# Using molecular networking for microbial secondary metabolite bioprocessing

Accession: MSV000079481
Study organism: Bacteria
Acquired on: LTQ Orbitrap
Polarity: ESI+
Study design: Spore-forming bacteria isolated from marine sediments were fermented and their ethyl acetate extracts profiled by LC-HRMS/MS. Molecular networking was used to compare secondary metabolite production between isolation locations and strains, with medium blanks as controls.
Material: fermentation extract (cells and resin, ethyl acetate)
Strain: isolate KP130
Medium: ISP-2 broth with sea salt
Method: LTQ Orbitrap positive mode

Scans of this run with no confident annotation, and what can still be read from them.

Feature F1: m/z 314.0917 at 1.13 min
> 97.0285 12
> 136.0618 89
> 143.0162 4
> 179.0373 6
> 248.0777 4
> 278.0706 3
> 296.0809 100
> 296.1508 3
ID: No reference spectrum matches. No confident formula. Fragments with one fitting formula: 136.0618 C5H6N5+, 97.0285 C5H5O2+. Possible markers: 136.0618 (protonated adenine).

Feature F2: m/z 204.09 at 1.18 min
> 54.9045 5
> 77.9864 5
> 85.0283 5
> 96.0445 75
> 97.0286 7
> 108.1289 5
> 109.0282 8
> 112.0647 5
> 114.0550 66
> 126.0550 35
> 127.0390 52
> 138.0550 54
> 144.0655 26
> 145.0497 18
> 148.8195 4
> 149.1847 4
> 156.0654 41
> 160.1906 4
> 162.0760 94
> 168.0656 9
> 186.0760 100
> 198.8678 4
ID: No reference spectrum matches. No confident formula. Fragments with one fitting formula: 138.0550 C7H8NO2+, 96.0445 C5H6NO+.

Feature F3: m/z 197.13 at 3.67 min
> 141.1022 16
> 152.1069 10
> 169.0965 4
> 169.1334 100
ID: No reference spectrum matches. No confident formula. Fragments with one fitting formula: 169.1334 C9H17N2O+, 152.1069 C9H14NO+, 141.1022 C7H13N2O+.

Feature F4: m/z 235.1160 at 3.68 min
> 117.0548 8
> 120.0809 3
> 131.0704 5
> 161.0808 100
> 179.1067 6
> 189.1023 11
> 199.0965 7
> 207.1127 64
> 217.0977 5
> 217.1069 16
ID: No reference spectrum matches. No confident formula. Fragments with one fitting formula: 161.0808 C7H13O4+, 117.0548 C5H9O3+.

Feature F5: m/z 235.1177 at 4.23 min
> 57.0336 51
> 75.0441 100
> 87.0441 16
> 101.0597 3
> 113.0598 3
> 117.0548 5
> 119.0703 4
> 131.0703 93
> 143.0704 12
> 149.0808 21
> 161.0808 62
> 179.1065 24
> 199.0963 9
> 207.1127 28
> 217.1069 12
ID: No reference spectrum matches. No confident formula. Fragments with one fitting formula: 161.0808 C7H13O4+, 149.0808 C6H13O4+, 143.0704 C7H11O3+, 131.0703 C6H11O3+, 87.0441 C4H7O2+, 75.0441 C3H7O2+, 57.0336 C3H5O+.

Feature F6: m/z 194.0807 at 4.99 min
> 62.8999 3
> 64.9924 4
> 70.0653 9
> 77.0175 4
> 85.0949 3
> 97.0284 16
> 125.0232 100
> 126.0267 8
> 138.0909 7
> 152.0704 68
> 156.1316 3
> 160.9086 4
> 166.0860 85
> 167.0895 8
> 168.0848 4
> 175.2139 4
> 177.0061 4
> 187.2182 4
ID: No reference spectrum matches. No confident formula. Fragments with one fitting formula: 152.0704 C8H10NO2+, 138.0909 C8H12NO+, 125.0232 C6H5O3+, 97.0284 C5H5O2+, 70.0653 C4H8N+.

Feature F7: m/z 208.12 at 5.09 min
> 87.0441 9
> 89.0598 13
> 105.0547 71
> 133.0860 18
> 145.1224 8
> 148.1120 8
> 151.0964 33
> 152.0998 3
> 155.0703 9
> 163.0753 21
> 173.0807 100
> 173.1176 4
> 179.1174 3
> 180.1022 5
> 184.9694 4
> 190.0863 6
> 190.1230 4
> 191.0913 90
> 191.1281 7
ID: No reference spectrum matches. No confident formula. Fragments with one fitting formula: 148.1120 C10H14N+, 145.1224 C8H17O2+, 133.0860 C6H13O3+, 105.0547 C4H9O3+, 89.0598 C4H9O2+. Possible markers: 133.0860 (polyethylene glycol unit).

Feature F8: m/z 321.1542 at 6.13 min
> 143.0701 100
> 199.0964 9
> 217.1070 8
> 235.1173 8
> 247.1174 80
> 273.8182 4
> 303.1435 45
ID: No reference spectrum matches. No confident formula. Fragments with one fitting formula: 143.0701 C7H11O3+.

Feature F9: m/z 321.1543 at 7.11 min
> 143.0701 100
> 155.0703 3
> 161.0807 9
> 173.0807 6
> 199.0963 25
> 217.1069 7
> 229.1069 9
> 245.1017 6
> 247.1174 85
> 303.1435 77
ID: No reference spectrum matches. No confident formula. Fragments with one fitting formula: 173.0807 C8H13O4+, 161.0807 C7H13O4+, 143.0701 C7H11O3+.

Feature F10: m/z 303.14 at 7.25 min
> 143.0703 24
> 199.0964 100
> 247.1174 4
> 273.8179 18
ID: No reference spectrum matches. No confident formula.

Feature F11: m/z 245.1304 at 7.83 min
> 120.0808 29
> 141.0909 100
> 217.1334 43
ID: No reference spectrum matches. No confident formula. Fragments with one fitting formula: 141.0909 C8H13O2+, 120.0808 C8H10N+. Possible markers: 120.0808 (phenylalanine immonium).

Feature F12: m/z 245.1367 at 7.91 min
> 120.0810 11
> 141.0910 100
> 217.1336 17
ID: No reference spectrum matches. No confident formula. Fragments with one fitting formula: 141.0910 C8H13O2+, 120.0810 C8H10N+.

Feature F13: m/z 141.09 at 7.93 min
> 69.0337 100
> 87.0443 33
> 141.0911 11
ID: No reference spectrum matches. No confident formula. Fragments with one fitting formula: 87.0443 C4H7O2+, 69.0337 C4H5O+.

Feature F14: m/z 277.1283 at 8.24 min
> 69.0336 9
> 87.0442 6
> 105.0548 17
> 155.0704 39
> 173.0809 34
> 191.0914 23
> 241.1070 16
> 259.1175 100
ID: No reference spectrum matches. No confident formula. Fragments with one fitting formula: 173.0809 C8H13O4+, 155.0704 C8H11O3+, 105.0548 C4H9O3+, 87.0442 C4H7O2+, 69.0336 C4H5O+.

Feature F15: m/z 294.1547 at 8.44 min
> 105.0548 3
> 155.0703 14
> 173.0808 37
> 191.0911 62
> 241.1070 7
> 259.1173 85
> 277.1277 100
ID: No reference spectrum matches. No confident formula. Fragments with one fitting formula: 173.0808 C8H13O4+.
